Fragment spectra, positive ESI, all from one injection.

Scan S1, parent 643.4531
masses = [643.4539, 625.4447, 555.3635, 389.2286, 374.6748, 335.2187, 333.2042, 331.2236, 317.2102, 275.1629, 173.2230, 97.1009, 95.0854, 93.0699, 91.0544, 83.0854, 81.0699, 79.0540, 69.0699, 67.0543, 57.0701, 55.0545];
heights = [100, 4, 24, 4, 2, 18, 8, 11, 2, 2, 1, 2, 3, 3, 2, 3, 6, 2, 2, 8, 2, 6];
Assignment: Low-mass fragments fit 97.1009 C7H13+, 95.0854 C7H11+, 93.0699 C7H9+, 91.0544 C7H7+, 83.0854 C6H11+, 81.0699 C6H9+, 79.0540 C6H7+, 69.0699 C5H9+, 67.0543 C5H7+, 57.0701 C4H9+, 55.0545 C4H7+. Ranked ion formulas (unconfirmed): C37H64NaO7+ 0.17. It comes off at 217 s.

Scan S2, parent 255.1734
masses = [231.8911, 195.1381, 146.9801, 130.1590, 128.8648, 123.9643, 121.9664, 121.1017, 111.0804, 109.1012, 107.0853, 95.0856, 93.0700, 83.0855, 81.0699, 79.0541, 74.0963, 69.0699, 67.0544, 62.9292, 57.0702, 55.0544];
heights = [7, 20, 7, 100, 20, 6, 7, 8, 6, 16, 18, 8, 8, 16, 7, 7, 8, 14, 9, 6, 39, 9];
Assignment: Low-mass fragments fit 130.1590 C8H20N+, 121.1017 C9H13+, 111.0804 C7H11O+, 109.1012 C8H13+, 107.0853 C8H11+, 95.0856 C7H11+, 93.0700 C7H9+, 83.0855 C6H11+, 81.0699 C6H9+, 79.0541 C6H7+, 74.0963 C4H12N+, 69.0699 C5H9+, 67.0544 C5H7+, 57.0702 C4H9+, 55.0544 C4H7+. It comes off at 218 s.

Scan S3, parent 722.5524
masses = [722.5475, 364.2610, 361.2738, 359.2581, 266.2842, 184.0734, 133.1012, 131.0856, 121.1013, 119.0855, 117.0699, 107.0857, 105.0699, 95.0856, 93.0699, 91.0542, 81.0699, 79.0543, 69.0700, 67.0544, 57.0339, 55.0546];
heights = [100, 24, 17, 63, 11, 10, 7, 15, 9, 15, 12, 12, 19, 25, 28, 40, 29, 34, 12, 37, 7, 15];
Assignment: Ranked ion formulas (unconfirmed): C37H76N3O10+ 0.68. If C37H76N3O10+: main product ions: 361.2738 C23H37O3+, 359.2581 C23H35O3+, 266.2842 C18H36N+, 133.1012 C10H13+, 131.0856 C10H11+, 121.1013 C9H13+, 119.0855 C9H11+, 117.0699 C9H9+, 107.0857 C8H11+, 105.0699 C8H9+, 95.0856 C7H11+, 93.0699 C7H9+, 91.0542 C7H7+, 81.0699 C6H9+, 79.0543 C6H7+, 69.0700 C5H9+, 67.0544 C5H7+, 57.0339 C3H5O+, 55.0546 C4H7+. It comes off at 233 s.

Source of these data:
Instrument: Q Exactive
Preparation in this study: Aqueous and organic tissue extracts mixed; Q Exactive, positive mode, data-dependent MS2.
This injection: run type: pooled QC; method: Q Exactive, positive mode, ddMS2
Title: Mice GIMap Oesophagus Positive
